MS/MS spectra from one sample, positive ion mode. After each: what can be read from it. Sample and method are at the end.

spec = Spectrum(Title="S1", PrecMz=256.2626, Charge="1+", data=[(256.2622,999,"C16H34NO+ precursor"),(57.0693,219,"C4H9+ (loss of C12H25NO)"),(88.0748,201,"C4H10NO+ (loss of C12H24)"),(102.0904,139,"C5H12NO+ (loss of C11H22)"),(84.9588,88),(74.0592,73,"C3H8NO+ (loss of C13H26)"),(71.0849,62,"C5H11+ (loss of C11H23NO)"),(69.0693,57,"C5H9+ (loss of C11H25NO)"),(229.0000,53),(55.0539,43,"C4H7+"),(83.0850,41,"C6H11+ (loss of C10H23NO)"),(116.1059,37,"C6H14NO+ (loss of C10H20)"),(56.9643,28),(85.1007,28,"C6H13+ (loss of C10H21NO)"),(214.9315,24),(97.1003,24,"C7H13+ (loss of C9H21NO)"),(243.0156,23),(71.0486,22,"C4H7O+ (loss of C12H27N)"),(130.1214,22,"C7H16NO+ (loss of C9H18)"),(140.8257,17)])
Result: [M+H]+ of C16H33NO; probably Palmitamide, CCCCCCCCCCCCCCCC(N)=O or a near isomer. Likely class: Fatty Acyls. Elutes at 9.2 min.
Possible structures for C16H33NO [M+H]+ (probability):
  Palmitamide, CCCCCCCCCCCCCCCC(N)=O: 85%
  something else: 15%

spec = Spectrum(Title="S2", PrecMz=388.2528, Charge="1+", data=[(89.0589,999,"C4H9O2+ (*CCOCCO)"),(133.0850,396,"C6H13O3+ (*CCOCCOCCO)"),(90.0623,327),(134.0883,191),(107.9660,127),(91.0566,95),(357.0633,90),(178.1152,89),(177.1116,87,"C8H17O4+ (*CCOCCOCCOCCO)"),(372.2312,72),(87.0434,53,"C4H7O2+"),(367.0619,45),(312.9108,44)])
Result: [M+NH4]+ of C16H34O9, probably Octaethylene glycol, OCCOCCOCCOCCOCCOCCOCCOCCO. Elutes at 9.2 min.
Possible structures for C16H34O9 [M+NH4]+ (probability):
  Octaethylene glycol, OCCOCCOCCOCCOCCOCCOCCOCCO: 78%
  something else: 22%

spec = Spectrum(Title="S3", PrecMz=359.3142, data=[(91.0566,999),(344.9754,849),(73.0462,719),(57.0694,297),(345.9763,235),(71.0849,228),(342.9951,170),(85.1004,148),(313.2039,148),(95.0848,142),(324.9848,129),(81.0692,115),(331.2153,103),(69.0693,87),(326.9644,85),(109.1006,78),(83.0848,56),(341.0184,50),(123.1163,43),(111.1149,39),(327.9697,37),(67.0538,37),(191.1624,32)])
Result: The ion is C21H43O4+. Some main peaks are unassigned, so the spectrum may be mixed. Elutes at 9.2 min.

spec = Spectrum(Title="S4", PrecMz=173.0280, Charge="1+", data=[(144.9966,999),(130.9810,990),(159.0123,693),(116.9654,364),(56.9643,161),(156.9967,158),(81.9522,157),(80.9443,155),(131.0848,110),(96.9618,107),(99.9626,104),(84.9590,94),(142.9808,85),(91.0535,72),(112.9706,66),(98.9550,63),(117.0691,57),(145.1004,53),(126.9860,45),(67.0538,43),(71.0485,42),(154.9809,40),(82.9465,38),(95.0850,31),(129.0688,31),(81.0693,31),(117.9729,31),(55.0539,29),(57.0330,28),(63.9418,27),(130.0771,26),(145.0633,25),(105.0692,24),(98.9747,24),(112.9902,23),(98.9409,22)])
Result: Reads as inorganic or metal-containing ion. This scan alone may not settle the call. Elutes at 9.2 min.

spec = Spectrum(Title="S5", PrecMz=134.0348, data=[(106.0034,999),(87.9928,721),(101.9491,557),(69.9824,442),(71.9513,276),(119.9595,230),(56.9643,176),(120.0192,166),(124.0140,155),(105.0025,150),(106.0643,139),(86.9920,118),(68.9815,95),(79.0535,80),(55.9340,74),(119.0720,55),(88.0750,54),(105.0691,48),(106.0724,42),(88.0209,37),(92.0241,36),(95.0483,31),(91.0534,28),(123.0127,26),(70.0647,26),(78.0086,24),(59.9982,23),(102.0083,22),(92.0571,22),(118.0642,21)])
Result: Precursor loses C2H4 to 106.0034, C2H6O to 87.9928. Small ions: 79.0535 C6H7+. Formula: undetermined. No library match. Elutes at 9.3 min.

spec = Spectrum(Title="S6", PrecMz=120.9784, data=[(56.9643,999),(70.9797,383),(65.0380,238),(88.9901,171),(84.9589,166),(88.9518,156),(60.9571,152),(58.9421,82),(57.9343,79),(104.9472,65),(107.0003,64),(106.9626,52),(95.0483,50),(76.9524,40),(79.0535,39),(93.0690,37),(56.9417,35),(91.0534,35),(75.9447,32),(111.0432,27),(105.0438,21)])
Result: Precursor loses CH4O to 88.9518, C2H4O2 to 60.9571. Formula: undetermined. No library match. Elutes at 9.3 min.

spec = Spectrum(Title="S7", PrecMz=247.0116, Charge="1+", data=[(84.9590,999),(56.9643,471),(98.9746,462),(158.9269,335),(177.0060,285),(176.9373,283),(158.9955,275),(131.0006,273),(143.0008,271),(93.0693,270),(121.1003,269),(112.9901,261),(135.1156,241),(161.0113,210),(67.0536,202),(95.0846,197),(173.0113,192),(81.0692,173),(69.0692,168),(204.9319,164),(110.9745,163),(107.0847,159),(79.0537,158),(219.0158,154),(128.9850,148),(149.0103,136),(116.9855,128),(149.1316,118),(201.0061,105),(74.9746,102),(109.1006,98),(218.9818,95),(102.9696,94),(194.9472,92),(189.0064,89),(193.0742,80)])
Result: Probably not a sample metabolite as such: calcium adduct ion, CaC7H11O7+. Elutes at 9.3 min.

spec = Spectrum(Title="S8", PrecMz=158.0805, data=[(158.0802,999,"C7H12NO3+ precursor"),(98.0593,499,"C5H8NO+ (loss of C2H4O2)"),(84.9589,371),(112.0749,317,"C6H10NO+ (loss of CH2O2)"),(56.0491,316,"C3H6N+ (loss of C4H6O3)"),(130.0643,286),(70.0645,274,"C4H8N+ (loss of C3H4O3)"),(84.0437,216,"C4H6NO+ (loss of C3H6O2)"),(102.0540,195,"C4H8NO2+ (loss of C3H4O)"),(68.0489,164,"C4H6N+ (loss of C3H6O3)"),(81.0329,163,"C5H5O+ (loss of C2H7NO2)"),(84.0801,158,"C5H10N+ (loss of C2H2O3)"),(56.9643,145),(112.1112,145),(55.0538,143,"C4H7+ (loss of C3H5NO3)"),(57.0694,141,"C4H9+ (loss of C3H3NO3)"),(71.0486,140,"C4H7O+ (loss of C3H5NO2)"),(58.0648,123,"C3H8N+ (loss of C4H4O3)"),(100.0750,121,"C5H10NO+ (loss of C2H2O2)"),(102.0907,115,"C5H12NO+ (loss of C2O2)"),(110.0590,109,"C6H8NO+ (loss of CH4O2)"),(83.0483,107,"C5H7O+ (loss of C2H5NO2)"),(86.0596,99,"C4H8NO+ (loss of C3H4O2)"),(143.0719,99),(69.0330,88,"C4H5O+ (loss of C3H7NO2)"),(82.0646,85,"C5H8N+ (loss of C2H4O3)"),(140.0696,75,"C7H10NO2+ (loss of H2O)"),(69.0691,64,"C5H9+ (loss of C2H3NO3)"),(128.0699,59,"C6H10NO2+ (loss of CH2O)"),(55.9342,58),(88.0755,58,"C4H10NO+ (loss of C3H2O2)"),(55.0176,52,"C3H3O+ (loss of C4H9NO2)"),(95.0483,49,"C6H7O+ (loss of CH5NO2)"),(129.9849,47),(138.9110,45),(84.0670,44)])
Result: Likely formula C7H11NO3 ([M+H]+, ion C7H12NO3+). Elutes at 9.3 min.

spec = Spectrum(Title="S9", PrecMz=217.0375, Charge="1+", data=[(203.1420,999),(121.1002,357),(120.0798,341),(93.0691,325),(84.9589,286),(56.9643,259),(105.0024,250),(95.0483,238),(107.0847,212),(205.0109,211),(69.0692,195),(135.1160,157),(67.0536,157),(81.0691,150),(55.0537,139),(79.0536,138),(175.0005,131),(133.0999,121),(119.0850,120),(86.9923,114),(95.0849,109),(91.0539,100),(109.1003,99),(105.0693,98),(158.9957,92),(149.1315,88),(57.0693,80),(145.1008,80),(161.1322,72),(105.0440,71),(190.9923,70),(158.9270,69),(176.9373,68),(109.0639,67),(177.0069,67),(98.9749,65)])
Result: Small ions: 109.0639 C7H9O+, 105.0440 C6H5N2+, 95.0483 C6H7O+, 81.0691 C6H9+, 79.0536 C6H7+, 69.0692 C5H9+, 67.0536 C5H7+, 57.0693 C4H9+, 55.0537 C4H7+. Formula: undetermined. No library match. Elutes at 9.3 min.

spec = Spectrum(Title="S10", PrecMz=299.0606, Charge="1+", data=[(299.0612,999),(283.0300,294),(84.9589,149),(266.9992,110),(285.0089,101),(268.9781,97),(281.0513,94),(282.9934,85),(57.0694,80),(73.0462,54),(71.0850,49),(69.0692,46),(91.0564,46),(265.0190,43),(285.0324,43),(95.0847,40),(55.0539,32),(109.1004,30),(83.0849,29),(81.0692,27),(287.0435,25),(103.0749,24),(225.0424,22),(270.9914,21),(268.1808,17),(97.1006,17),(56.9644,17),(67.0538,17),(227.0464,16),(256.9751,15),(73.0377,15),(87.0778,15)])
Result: Small ions: 97.1006 C7H13+, 95.0847 C7H11+, 83.0849 C6H11+, 81.0692 C6H9+, 71.0850 C5H11+, 69.0692 C5H9+, 67.0538 C5H7+, 57.0694 C4H9+, 55.0539 C4H7+. Formula: undetermined. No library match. Elutes at 9.3 min.

spec = Spectrum(Title="S11", PrecMz=235.1683, data=[(57.0694,999,"C4H9+ (loss of C11H14O2)"),(235.1682,982,"C15H23O2+ precursor"),(84.9589,764),(179.1056,498,"C11H15O2+ (loss of C4H8)"),(56.9643,353),(95.0846,110,"C7H11+ (loss of C8H12O2)"),(67.0538,102,"C5H7+ (loss of C10H16O2)"),(81.0691,97,"C6H9+ (loss of C9H14O2)"),(102.9695,83),(55.0539,73,"C4H7+ (loss of C11H16O2)"),(123.0430,69,"C7H7O2+ (loss of C8H16)"),(69.0694,66,"C5H9+ (loss of C10H14O2)"),(107.0847,65,"C8H11+ (loss of C7H12O2)"),(121.1000,64,"C9H13+ (loss of C6H10O2)"),(119.0845,64,"C9H11+ (loss of C6H12O2)"),(79.0537,58,"C6H7+ (loss of C9H16O2)"),(133.1001,56,"C10H13+ (loss of C5H10O2)"),(107.0001,54),(175.1478,50,"C13H19+ (loss of C2H4O2)"),(70.9796,50),(109.1006,47,"C8H13+ (loss of C7H10O2)"),(189.0417,47),(93.0690,46,"C7H9+ (loss of C8H14O2)"),(98.9750,46),(161.0476,45),(105.0691,43,"C8H9+ (loss of C7H14O2)"),(91.0535,40,"C7H7+ (loss of C8H16O2)"),(116.9845,37),(147.1158,36),(160.9597,34),(120.9896,31)])
Result: Tentatively 3,5-Ditert-butyl-4-hydroxybenzaldehyde, CC(C)(C)c1cc(C=O)cc(C(C)(C)C)c1O or a related isomer (C15H22O2, [M+H]+). Elutes at 9.3 min.
Possible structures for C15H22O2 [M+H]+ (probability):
  3,5-Ditert-butyl-4-hydroxybenzaldehyde, CC(C)(C)c1cc(C=O)cc(C(C)(C)C)c1O: 36%
  3,5-Di-tert-butylsalicylaldehyde, CC(C)(C)c1cc(C=O)c(O)c(C(C)(C)C)c1: 12%
  something else: 52%

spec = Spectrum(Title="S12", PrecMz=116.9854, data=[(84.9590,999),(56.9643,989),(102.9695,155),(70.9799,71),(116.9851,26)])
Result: Reads as inorganic or metal-containing ion. Elutes at 9.3 min.

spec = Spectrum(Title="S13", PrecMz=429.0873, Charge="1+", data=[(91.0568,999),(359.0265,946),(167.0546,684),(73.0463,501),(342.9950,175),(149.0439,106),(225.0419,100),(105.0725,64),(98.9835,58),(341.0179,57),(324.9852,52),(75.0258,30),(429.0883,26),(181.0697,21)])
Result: Reads as siloxane background ion. Elutes at 9.3 min.

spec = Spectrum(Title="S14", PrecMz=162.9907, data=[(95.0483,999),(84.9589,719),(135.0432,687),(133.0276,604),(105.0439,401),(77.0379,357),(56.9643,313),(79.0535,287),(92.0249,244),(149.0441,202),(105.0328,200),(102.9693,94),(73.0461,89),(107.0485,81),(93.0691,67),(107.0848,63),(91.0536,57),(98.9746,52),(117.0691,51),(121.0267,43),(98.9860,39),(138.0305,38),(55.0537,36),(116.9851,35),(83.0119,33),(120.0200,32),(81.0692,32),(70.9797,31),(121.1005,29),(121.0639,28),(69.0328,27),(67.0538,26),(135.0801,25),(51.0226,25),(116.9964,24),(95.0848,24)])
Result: Probably not a sample metabolite as such: calcium adduct ion, CaC3H7O5+. Elutes at 9.3 min.

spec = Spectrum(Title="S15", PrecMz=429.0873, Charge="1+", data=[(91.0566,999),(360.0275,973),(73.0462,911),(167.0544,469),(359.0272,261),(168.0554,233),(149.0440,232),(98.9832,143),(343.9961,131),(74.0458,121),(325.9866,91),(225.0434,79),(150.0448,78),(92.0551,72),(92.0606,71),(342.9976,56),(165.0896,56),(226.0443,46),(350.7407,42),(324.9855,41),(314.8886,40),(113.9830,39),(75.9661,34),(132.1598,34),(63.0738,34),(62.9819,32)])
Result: Reads as siloxane background ion. This scan alone may not settle the call. Elutes at 9.3 min.

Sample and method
Sample origin: Homo sapiens
Acquired on: Orbitrap Fusion Lumos
Preparation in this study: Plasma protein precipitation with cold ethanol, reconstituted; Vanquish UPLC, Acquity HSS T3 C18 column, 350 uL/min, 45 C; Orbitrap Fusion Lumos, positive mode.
Run details: extract: cold ethanol protein precipitation; group: suite 1 material B; method: C18 HSS T3, positive mode; material: plasma (NIST RM 8231 suite)
Data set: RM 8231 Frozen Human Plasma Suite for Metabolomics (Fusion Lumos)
